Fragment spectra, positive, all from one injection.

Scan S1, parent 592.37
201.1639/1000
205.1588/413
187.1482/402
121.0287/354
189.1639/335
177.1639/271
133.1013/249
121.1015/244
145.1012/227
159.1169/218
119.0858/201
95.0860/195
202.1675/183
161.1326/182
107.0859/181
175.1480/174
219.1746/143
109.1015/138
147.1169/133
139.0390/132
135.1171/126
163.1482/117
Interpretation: Low-mass fragments fit 163.1482 C12H19+, 161.1326 C12H17+, 159.1169 C12H15+, 147.1169 C11H15+, 145.1012 C11H13+, 135.1171 C10H15+, 119.0858 C9H11+, 109.1015 C8H13+, 107.0859 C8H11+, 95.0860 C7H11+. No formula scored well. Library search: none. Observed at 367 s.

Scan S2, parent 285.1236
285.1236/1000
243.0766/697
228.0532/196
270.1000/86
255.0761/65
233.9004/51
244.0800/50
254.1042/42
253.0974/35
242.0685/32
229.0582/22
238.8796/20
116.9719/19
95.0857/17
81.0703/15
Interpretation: No formula scored well. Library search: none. Observed at 357 s.

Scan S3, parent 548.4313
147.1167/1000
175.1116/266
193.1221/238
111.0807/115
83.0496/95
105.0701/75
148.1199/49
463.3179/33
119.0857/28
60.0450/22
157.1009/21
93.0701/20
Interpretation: Low-mass fragments fit 147.1167 C11H15+, 105.0701 C8H9+, 83.0496 C5H7O+. No formula scored well. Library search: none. Observed at 381 s.

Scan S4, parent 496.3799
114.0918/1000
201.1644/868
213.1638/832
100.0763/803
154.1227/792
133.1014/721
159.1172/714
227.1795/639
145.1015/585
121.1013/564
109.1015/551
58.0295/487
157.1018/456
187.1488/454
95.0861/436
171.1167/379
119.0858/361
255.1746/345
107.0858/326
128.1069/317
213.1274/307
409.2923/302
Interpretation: Low-mass fragments fit 171.1167 C13H15+, 159.1172 C12H15+, 157.1018 C12H13+, 145.1015 C11H13+, 119.0858 C9H11+, 114.0918 C6H12NO+, 109.1015 C8H13+, 107.0858 C8H11+, 100.0763 C5H10NO+, 95.0861 C7H11+, 58.0295 C2H4NO+. No formula scored well. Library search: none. Observed at 383 s.

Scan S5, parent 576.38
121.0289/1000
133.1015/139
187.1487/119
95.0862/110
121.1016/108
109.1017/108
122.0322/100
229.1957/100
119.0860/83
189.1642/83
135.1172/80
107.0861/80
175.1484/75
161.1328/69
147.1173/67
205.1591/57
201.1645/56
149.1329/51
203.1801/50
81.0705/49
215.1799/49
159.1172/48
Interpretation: Low-mass fragments fit 161.1328 C12H17+, 149.1329 C11H17+, 147.1173 C11H15+, 135.1172 C10H15+, 119.0860 C9H11+, 109.1017 C8H13+, 107.0861 C8H11+, 95.0862 C7H11+. No formula scored well. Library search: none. Observed at 384 s.

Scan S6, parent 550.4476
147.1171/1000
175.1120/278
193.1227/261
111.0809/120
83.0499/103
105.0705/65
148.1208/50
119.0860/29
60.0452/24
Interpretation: Low-mass fragments fit 147.1171 C11H15+, 111.0809 C7H11O+, 105.0705 C8H9+, 83.0499 C5H7O+. No formula scored well. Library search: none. Observed at 397 s.

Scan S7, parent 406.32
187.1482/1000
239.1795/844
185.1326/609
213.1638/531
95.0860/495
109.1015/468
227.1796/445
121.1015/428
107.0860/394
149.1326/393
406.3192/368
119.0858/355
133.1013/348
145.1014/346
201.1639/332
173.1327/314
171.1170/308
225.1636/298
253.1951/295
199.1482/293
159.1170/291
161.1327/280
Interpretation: Low-mass fragments fit 173.1327 C13H17+, 171.1170 C13H15+, 161.1327 C12H17+, 159.1170 C12H15+, 149.1326 C11H17+, 145.1014 C11H13+, 119.0858 C9H11+, 109.1015 C8H13+, 107.0860 C8H11+, 95.0860 C7H11+. No formula scored well. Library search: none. Observed at 356 s.

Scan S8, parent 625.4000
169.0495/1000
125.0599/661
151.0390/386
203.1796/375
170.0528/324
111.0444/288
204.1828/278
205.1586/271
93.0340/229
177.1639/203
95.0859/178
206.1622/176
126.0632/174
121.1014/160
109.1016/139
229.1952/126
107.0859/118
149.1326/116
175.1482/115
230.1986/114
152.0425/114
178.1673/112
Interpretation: Likely formula C38H54O7 ([M+H]+, ion C38H55O7+). The selected precursor is its M+2 isotope peak. (p = 0.70). Observed at 390 s.

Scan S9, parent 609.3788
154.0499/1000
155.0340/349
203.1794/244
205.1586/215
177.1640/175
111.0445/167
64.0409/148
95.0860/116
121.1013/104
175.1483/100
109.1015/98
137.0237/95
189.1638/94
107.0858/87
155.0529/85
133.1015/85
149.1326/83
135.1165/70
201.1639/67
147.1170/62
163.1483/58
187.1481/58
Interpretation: Low-mass fragments fit 163.1483 C12H19+, 149.1326 C11H17+, 147.1170 C11H15+, 135.1165 C10H15+, 111.0445 C6H7O2+, 109.1015 C8H13+, 107.0858 C8H11+, 95.0860 C7H11+. No formula scored well. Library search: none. Observed at 358 s.

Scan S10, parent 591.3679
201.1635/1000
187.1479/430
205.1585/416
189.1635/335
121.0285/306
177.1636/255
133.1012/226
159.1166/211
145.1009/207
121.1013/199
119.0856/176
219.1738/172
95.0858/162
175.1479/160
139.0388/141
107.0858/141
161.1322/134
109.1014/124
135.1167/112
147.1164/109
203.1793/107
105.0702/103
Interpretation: Low-mass fragments fit 161.1322 C12H17+, 159.1166 C12H15+, 147.1164 C11H15+, 145.1009 C11H13+, 135.1167 C10H15+, 119.0856 C9H11+, 109.1014 C8H13+, 107.0858 C8H11+, 105.0702 C8H9+, 95.0858 C7H11+. No formula scored well. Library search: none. Observed at 366 s.

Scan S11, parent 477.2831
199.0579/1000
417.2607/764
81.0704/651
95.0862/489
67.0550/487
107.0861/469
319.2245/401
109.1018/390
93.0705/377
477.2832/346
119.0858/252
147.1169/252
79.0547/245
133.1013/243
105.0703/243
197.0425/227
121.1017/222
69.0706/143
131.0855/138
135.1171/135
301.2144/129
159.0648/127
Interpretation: Low-mass fragments fit 147.1169 C11H15+, 135.1171 C10H15+, 131.0855 C10H11+, 119.0858 C9H11+, 109.1018 C8H13+, 107.0861 C8H11+, 105.0703 C8H9+, 95.0862 C7H11+, 93.0705 C7H9+, 81.0704 C6H9+, 79.0547 C6H7+, 69.0706 C5H9+, 67.0550 C5H7+. No formula scored well. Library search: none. Observed at 391 s.

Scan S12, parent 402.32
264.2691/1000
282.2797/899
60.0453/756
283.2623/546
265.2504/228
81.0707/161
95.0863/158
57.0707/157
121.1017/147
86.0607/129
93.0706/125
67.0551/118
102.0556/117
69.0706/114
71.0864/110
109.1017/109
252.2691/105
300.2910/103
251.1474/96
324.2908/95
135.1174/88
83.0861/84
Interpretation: Low-mass fragments fit 135.1174 C10H15+, 109.1017 C8H13+, 102.0556 C4H8NO2+, 95.0863 C7H11+, 93.0706 C7H9+, 86.0607 C4H8NO+, 83.0861 C6H11+, 81.0707 C6H9+, 71.0864 C5H11+, 69.0706 C5H9+, 67.0551 C5H7+, 60.0453 C2H6NO+, 57.0707 C4H9+. No formula scored well. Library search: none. Observed at 400 s.

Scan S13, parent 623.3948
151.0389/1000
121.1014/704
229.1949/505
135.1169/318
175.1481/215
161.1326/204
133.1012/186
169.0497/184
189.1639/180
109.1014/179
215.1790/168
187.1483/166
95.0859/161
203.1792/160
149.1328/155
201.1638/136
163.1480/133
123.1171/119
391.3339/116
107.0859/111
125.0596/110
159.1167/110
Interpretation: Low-mass fragments fit 163.1480 C12H19+, 161.1326 C12H17+, 159.1167 C12H15+, 149.1328 C11H17+, 135.1169 C10H15+, 123.1171 C9H15+, 109.1014 C8H13+, 107.0859 C8H11+, 95.0859 C7H11+. No formula scored well. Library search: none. Observed at 353 s.

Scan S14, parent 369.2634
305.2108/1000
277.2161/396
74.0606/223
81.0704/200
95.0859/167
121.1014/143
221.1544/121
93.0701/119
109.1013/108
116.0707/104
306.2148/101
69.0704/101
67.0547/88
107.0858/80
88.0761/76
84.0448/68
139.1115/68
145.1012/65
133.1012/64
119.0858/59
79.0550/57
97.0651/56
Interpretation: Low-mass fragments fit 145.1012 C11H13+, 119.0858 C9H11+, 116.0707 C5H10NO2+, 109.1013 C8H13+, 107.0858 C8H11+, 97.0651 C6H9O+, 95.0859 C7H11+, 93.0701 C7H9+, 88.0761 C4H10NO+, 84.0448 C4H6NO+, 81.0704 C6H9+, 79.0550 C6H7+, 74.0606 C3H8NO+, 69.0704 C5H9+, 67.0547 C5H7+. No formula scored well. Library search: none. Observed at 365 s.

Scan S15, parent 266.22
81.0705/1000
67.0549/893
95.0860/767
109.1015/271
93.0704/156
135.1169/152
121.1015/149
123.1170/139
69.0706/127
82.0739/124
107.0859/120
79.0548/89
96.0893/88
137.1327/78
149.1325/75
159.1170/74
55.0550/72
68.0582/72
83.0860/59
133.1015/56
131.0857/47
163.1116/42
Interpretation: Ion formula C17H29O2+; adduct and structure open. The selected precursor is its M+1 isotope peak. (p = 0.96). Observed at 379 s.

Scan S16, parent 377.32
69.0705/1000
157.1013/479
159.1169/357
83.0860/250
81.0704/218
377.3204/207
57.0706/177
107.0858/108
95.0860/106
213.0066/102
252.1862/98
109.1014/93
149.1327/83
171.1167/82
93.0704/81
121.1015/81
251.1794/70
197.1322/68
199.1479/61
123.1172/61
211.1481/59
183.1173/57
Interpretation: Low-mass fragments fit 171.1167 C13H15+, 159.1169 C12H15+, 157.1013 C12H13+, 149.1327 C11H17+, 123.1172 C9H15+, 109.1014 C8H13+, 107.0858 C8H11+, 95.0860 C7H11+, 93.0704 C7H9+, 83.0860 C6H11+, 81.0704 C6H9+, 69.0705 C5H9+, 57.0706 C4H9+. No formula scored well. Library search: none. Observed at 389 s.

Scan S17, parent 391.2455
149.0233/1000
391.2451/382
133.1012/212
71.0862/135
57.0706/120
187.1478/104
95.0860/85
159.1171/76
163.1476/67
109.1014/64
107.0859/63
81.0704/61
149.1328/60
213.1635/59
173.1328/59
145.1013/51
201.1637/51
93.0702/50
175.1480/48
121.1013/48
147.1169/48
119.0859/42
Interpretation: Low-mass fragments fit 173.1328 C13H17+, 159.1171 C12H15+, 149.1328 C11H17+, 145.1013 C11H13+, 109.1014 C8H13+, 107.0859 C8H11+, 95.0860 C7H11+, 93.0702 C7H9+, 81.0704 C6H9+, 71.0862 C5H11+, 57.0706 C4H9+. No formula scored well. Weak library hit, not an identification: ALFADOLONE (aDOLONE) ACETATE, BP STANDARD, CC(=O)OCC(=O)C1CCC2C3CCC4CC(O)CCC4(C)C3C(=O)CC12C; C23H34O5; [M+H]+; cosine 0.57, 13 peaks. Observed at 365 s.

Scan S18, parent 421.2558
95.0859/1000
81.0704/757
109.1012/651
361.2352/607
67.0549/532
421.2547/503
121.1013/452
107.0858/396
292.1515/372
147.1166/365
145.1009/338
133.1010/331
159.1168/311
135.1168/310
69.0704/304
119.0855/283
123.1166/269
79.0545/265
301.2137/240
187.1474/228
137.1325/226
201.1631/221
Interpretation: Low-mass fragments fit 159.1168 C12H15+, 147.1166 C11H15+, 145.1009 C11H13+, 137.1325 C10H17+, 135.1168 C10H15+, 123.1166 C9H15+, 119.0855 C9H11+, 109.1012 C8H13+, 107.0858 C8H11+, 95.0859 C7H11+, 81.0704 C6H9+, 79.0545 C6H7+, 69.0704 C5H9+, 67.0549 C5H7+. No formula scored well. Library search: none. Observed at 364 s.

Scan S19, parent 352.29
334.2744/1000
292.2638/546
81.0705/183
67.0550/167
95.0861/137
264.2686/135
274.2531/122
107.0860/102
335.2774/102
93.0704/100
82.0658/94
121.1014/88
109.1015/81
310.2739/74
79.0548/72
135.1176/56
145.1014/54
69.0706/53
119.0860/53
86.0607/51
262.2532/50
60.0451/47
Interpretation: Low-mass fragments fit 145.1014 C11H13+, 135.1176 C10H15+, 119.0860 C9H11+, 109.1015 C8H13+, 107.0860 C8H11+, 95.0861 C7H11+, 93.0704 C7H9+, 86.0607 C4H8NO+, 82.0658 C5H8N+, 81.0705 C6H9+, 79.0548 C6H7+, 69.0706 C5H9+, 67.0550 C5H7+. No formula scored well. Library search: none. Observed at 376 s.

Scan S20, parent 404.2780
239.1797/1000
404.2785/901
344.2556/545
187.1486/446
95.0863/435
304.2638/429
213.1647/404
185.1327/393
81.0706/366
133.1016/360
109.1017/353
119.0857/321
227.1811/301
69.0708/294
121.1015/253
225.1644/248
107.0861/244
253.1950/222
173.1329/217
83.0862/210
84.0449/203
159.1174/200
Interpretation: Low-mass fragments fit 173.1329 C13H17+, 159.1174 C12H15+, 119.0857 C9H11+, 109.1017 C8H13+, 107.0861 C8H11+, 95.0863 C7H11+, 84.0449 C4H6NO+, 83.0862 C6H11+, 81.0706 C6H9+, 69.0708 C5H9+. No formula scored well. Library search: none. Observed at 392 s.

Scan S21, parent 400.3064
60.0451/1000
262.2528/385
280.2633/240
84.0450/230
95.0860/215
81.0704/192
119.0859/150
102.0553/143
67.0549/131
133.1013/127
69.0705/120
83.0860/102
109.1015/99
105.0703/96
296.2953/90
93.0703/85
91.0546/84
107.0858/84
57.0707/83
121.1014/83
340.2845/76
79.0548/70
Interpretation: Low-mass fragments fit 119.0859 C9H11+, 109.1015 C8H13+, 107.0858 C8H11+, 105.0703 C8H9+, 102.0553 C4H8NO2+, 95.0860 C7H11+, 93.0703 C7H9+, 91.0546 C7H7+, 84.0450 C4H6NO+, 83.0860 C6H11+, 81.0704 C6H9+, 79.0548 C6H7+, 69.0705 C5H9+, 67.0549 C5H7+, 60.0451 C2H6NO+, 57.0707 C4H9+. No formula scored well. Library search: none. Observed at 368 s.

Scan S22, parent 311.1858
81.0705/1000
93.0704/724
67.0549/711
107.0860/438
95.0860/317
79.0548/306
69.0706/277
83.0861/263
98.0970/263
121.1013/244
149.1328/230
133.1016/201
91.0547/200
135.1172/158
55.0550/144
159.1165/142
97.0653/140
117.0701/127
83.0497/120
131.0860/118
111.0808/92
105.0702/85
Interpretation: Low-mass fragments fit 159.1165 C12H15+, 149.1328 C11H17+, 135.1172 C10H15+, 131.0860 C10H11+, 117.0701 C9H9+, 107.0860 C8H11+, 105.0702 C8H9+, 98.0970 C6H12N+, 97.0653 C6H9O+, 95.0860 C7H11+, 93.0704 C7H9+, 91.0547 C7H7+, 83.0861 C6H11+, 83.0497 C5H7O+, 81.0705 C6H9+, 79.0548 C6H7+, 69.0706 C5H9+, 67.0549 C5H7+, 55.0550 C4H7+. No formula scored well. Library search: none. Observed at 359 s.

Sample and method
Species: Euphorbiaceae
Instrument: Q-Exactive Plus
Preparation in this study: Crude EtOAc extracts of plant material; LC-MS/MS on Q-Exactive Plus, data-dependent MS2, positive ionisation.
Setting: New Caledonia
Extract: ethyl acetate
Method: Q-Exactive Plus, ddMS2, positive mode
Material: plant crude extract
Study: New Caledonian Euphorbiaceae part2
